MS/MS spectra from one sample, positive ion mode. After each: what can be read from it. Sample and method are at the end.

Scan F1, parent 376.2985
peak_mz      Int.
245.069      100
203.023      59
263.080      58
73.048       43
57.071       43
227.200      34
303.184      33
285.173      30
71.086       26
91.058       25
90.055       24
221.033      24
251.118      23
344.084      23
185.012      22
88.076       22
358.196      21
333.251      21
Small ions: 90.055 C3H8NO2+, 88.076 C4H10NO+, 71.086 C5H11+, 57.071 C4H9+. No formula scored well. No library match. tR 1485 s.

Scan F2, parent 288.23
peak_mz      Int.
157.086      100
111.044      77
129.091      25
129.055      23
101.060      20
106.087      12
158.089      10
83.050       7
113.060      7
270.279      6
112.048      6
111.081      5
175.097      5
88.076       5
Small ions: 113.060 C6H9O2+, 111.081 C7H11O+, 106.087 C4H12NO2+, 101.060 C5H9O2+, 83.050 C5H7O+. No formula scored well. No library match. tR 1485 s.

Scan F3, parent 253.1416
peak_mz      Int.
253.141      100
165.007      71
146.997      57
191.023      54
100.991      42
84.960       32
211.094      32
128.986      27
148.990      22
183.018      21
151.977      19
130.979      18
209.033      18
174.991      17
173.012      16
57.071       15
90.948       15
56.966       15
Small ions: 57.071 C4H9+. No formula scored well. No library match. tR 1486 s.

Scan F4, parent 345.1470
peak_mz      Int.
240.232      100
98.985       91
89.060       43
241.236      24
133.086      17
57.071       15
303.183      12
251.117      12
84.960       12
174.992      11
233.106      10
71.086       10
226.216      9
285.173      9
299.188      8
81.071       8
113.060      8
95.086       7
Small ions: 133.086 C6H13O3+, 113.060 C6H9O2+, 95.086 C7H11+, 89.060 C4H9O2+, 81.071 C6H9+, 71.086 C5H11+. Possible markers: 133.086 (polyethylene glycol unit), 89.060 (polyethylene glycol unit). No formula scored well. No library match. tR 1486 s.

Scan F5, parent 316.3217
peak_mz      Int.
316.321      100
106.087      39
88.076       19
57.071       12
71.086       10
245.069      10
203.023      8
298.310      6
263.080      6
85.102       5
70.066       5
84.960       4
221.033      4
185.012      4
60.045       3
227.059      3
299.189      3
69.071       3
Small ions: 106.087 C4H12NO2+, 88.076 C4H10NO+, 85.102 C6H13+, 71.086 C5H11+, 70.066 C4H8N+, 69.071 C5H9+, 60.045 C2H6NO+. No formula scored well. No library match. tR 1486 s.

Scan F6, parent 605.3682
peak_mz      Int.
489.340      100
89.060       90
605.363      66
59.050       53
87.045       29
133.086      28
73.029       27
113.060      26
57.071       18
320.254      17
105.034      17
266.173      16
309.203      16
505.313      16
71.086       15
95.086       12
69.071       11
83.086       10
Small ions: 133.086 C6H13O3+, 113.060 C6H9O2+, 95.086 C7H11+, 89.060 C4H9O2+, 87.045 C4H7O2+, 83.086 C6H11+, 73.029 C3H5O2+, 71.086 C5H11+, 69.071 C5H9+, 59.050 C3H7O+, 57.071 C4H9+. Possible markers: 133.086 (polyethylene glycol unit), 89.060 (polyethylene glycol unit). No formula scored well. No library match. tR 1486 s.

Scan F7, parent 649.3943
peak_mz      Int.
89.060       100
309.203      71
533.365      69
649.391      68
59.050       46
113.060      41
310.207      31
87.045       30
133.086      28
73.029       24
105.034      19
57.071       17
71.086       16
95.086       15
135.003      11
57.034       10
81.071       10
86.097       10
Small ions: 113.060 C6H9O2+, 95.086 C7H11+, 89.060 C4H9O2+, 87.045 C4H7O2+, 86.097 C5H12N+, 81.071 C6H9+, 73.029 C3H5O2+, 71.086 C5H11+, 59.050 C3H7O+, 57.034 C3H5O+. Possible markers: 89.060 (polyethylene glycol unit). No formula scored well. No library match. tR 1486 s.

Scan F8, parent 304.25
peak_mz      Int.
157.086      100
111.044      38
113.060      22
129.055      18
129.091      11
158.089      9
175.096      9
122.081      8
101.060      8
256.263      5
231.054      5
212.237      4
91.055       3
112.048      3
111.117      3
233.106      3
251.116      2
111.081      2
Small ions: 122.081 C4H12NO3+, 101.060 C5H9O2+. No formula scored well. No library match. tR 1486 s.

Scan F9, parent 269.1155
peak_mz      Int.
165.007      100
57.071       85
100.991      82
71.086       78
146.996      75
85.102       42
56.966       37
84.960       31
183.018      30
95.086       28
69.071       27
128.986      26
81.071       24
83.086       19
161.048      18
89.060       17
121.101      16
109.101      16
Small ions: 121.101 C9H13+, 109.101 C8H13+, 95.086 C7H11+, 89.060 C4H9O2+, 85.102 C6H13+, 83.086 C6H11+, 81.071 C6H9+, 71.086 C5H11+, 69.071 C5H9+, 57.071 C4H9+. Possible markers: 89.060 (polyethylene glycol unit). No formula scored well. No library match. tR 1487 s.

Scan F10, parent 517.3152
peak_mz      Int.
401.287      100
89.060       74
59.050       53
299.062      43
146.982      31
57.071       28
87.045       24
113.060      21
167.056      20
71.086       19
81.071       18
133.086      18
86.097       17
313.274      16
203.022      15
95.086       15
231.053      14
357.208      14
Small ions: 133.086 C6H13O3+, 113.060 C6H9O2+, 95.086 C7H11+, 89.060 C4H9O2+, 87.045 C4H7O2+, 86.097 C5H12N+, 81.071 C6H9+, 71.086 C5H11+, 59.050 C3H7O+, 57.071 C4H9+. Possible markers: 133.086 (polyethylene glycol unit), 89.060 (polyethylene glycol unit), 86.097 (leucine or isoleucine immonium). No formula scored well. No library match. tR 1487 s.

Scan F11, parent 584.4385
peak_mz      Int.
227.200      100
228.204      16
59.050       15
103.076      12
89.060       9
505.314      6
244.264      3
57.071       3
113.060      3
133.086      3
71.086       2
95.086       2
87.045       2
Small ions: 103.076 C5H11O2+, 89.060 C4H9O2+, 59.050 C3H7O+. No formula scored well. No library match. tR 1487 s.

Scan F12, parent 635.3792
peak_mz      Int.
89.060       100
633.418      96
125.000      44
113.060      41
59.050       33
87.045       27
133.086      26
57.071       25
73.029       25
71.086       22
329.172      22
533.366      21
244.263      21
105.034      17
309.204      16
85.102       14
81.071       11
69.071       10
Small ions: 133.086 C6H13O3+, 113.060 C6H9O2+, 89.060 C4H9O2+, 87.045 C4H7O2+, 85.102 C6H13+, 81.071 C6H9+, 73.029 C3H5O2+, 71.086 C5H11+, 69.071 C5H9+, 59.050 C3H7O+, 57.071 C4H9+. Possible markers: 133.086 (polyethylene glycol unit), 89.060 (polyethylene glycol unit). No formula scored well. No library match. tR 1487 s.

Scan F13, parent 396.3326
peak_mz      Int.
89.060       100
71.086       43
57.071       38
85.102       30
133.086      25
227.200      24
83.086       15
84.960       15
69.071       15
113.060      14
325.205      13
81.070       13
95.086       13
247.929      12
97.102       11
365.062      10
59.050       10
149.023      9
Small ions: 133.086 C6H13O3+, 113.060 C6H9O2+, 97.102 C7H13+, 95.086 C7H11+, 89.060 C4H9O2+, 85.102 C6H13+, 83.086 C6H11+, 81.070 C6H9+, 71.086 C5H11+, 69.071 C5H9+, 59.050 C3H7O+, 57.071 C4H9+. Possible markers: 133.086 (polyethylene glycol unit), 89.060 (polyethylene glycol unit). No formula scored well. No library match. tR 1488 s.

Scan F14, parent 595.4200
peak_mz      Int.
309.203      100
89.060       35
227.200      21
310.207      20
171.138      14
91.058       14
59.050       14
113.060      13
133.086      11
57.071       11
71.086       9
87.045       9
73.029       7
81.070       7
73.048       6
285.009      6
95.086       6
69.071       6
Small ions: 113.060 C6H9O2+, 95.086 C7H11+, 89.060 C4H9O2+, 87.045 C4H7O2+, 81.070 C6H9+, 73.029 C3H5O2+, 71.086 C5H11+, 69.071 C5H9+, 59.050 C3H7O+. Possible markers: 89.060 (polyethylene glycol unit). No formula scored well. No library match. tR 1488 s.

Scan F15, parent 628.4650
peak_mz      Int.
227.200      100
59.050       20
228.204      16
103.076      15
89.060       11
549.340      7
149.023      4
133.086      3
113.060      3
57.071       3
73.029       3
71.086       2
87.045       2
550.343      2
Small ions: 103.076 C5H11O2+, 89.060 C4H9O2+, 59.050 C3H7O+. No formula scored well. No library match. tR 1488 s.

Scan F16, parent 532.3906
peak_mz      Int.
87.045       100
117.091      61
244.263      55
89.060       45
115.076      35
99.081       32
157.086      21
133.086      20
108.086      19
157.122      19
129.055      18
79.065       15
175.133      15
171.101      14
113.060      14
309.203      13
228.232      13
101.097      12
Small ions: 133.086 C6H13O3+, 129.055 C6H9O3+, 117.091 C6H13O2+, 115.076 C6H11O2+, 113.060 C6H9O2+, 101.097 C6H13O+, 99.081 C6H11O+, 89.060 C4H9O2+, 87.045 C4H7O2+. Possible markers: 133.086 (polyethylene glycol unit), 89.060 (polyethylene glycol unit). No formula scored well. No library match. tR 1488 s.

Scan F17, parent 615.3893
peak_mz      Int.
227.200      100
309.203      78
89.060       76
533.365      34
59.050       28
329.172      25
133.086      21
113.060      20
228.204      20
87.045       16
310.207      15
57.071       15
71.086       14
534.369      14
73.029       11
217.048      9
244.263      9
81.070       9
Small ions: 133.086 C6H13O3+, 113.060 C6H9O2+, 89.060 C4H9O2+, 87.045 C4H7O2+, 81.070 C6H9+, 73.029 C3H5O2+, 71.086 C5H11+, 59.050 C3H7O+, 57.071 C4H9+. Possible markers: 133.086 (polyethylene glycol unit), 89.060 (polyethylene glycol unit). No formula scored well. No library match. tR 1488 s.

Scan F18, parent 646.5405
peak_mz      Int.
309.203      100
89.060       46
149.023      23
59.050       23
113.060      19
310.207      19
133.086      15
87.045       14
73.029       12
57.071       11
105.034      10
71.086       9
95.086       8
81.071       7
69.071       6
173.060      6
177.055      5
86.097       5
Small ions: 133.086 C6H13O3+, 113.060 C6H9O2+, 95.086 C7H11+, 89.060 C4H9O2+, 87.045 C4H7O2+, 81.071 C6H9+, 73.029 C3H5O2+, 71.086 C5H11+, 69.071 C5H9+, 59.050 C3H7O+, 57.071 C4H9+. Possible markers: 89.060 (polyethylene glycol unit). No formula scored well. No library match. tR 1488 s.

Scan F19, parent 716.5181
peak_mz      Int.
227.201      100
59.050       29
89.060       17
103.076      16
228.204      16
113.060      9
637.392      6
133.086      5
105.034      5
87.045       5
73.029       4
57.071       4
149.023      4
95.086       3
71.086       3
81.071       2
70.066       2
Small ions: 113.060 C6H9O2+, 103.076 C5H11O2+, 89.060 C4H9O2+, 59.050 C3H7O+. Possible markers: 89.060 (polyethylene glycol unit). No formula scored well. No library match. tR 1489 s.

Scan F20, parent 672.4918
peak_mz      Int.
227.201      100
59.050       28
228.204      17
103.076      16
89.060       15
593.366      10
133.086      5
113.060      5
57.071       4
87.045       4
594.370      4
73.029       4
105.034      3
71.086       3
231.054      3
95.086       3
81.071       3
Small ions: 133.086 C6H13O3+, 103.076 C5H11O2+, 89.060 C4H9O2+, 59.050 C3H7O+. Possible markers: 89.060 (polyethylene glycol unit). No formula scored well. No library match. tR 1489 s.

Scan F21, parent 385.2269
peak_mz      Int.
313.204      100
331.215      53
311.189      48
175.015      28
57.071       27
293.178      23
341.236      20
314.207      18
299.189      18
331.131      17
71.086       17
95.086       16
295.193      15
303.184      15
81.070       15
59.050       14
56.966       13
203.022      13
Small ions: 95.086 C7H11+, 81.070 C6H9+, 71.086 C5H11+, 59.050 C3H7O+. No formula scored well. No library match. tR 1489 s.

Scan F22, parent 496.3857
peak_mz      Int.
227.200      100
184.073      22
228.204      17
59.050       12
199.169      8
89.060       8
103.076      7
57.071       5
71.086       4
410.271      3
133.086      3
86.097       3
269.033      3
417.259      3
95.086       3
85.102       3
Small ions: 103.076 C5H11O2+, 89.060 C4H9O2+, 59.050 C3H7O+. No formula scored well. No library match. tR 1489 s.

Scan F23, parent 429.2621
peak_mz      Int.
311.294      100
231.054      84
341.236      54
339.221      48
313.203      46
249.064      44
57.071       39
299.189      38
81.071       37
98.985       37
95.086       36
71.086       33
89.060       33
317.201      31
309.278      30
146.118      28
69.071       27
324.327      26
Small ions: 146.118 C7H16NO2+, 95.086 C7H11+, 89.060 C4H9O2+, 81.071 C6H9+, 71.086 C5H11+, 69.071 C5H9+, 57.071 C4H9+. Possible markers: 89.060 (polyethylene glycol unit). No formula scored well. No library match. tR 1489 s.

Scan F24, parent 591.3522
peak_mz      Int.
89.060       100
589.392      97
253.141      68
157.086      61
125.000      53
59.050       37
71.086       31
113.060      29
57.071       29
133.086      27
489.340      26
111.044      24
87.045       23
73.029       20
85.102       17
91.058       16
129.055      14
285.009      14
Small ions: 129.055 C6H9O3+, 113.060 C6H9O2+, 111.044 C6H7O2+, 89.060 C4H9O2+, 87.045 C4H7O2+, 85.102 C6H13+, 73.029 C3H5O2+, 71.086 C5H11+, 59.050 C3H7O+, 57.071 C4H9+. Possible markers: 89.060 (polyethylene glycol unit). No formula scored well. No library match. tR 1490 s.

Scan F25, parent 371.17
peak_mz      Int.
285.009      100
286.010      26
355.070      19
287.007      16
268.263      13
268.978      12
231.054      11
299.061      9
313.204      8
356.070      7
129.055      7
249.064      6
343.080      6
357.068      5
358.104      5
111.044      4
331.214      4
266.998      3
Reads as siloxane background ion. Confidence 0.95. tR 1490 s.

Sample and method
Sample origin: Theonella swinhoei
Mass spectrometer: Q Exactive
Preparation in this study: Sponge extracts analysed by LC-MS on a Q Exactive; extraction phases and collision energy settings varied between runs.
Dataset: Theonella swinhoei (white chemotype)
